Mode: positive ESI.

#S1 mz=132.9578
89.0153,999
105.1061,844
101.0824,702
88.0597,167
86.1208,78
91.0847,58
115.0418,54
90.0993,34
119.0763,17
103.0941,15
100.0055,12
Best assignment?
Likely inorganic or metal-containing ion. A better scan would help confirm this. Estimated probability 0.64. RT = 10.4 min

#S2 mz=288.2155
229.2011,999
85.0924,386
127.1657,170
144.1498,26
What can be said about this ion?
Ion formula probably C15H30NO4+. A better scan would help confirm this. Some main peaks are unassigned, so the spectrum may be mixed. RT = 10.4 min

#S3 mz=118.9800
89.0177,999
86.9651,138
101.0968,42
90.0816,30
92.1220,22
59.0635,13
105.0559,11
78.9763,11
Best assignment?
Likely inorganic or metal-containing ion. A better scan would help confirm this. Estimated probability 0.78. RT = 10.4 min

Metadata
Sample origin: Homo sapiens
Instrument: LTQ Orbitrap Velos (Thermo Scientific)
Sample: material: maternal plasma
Data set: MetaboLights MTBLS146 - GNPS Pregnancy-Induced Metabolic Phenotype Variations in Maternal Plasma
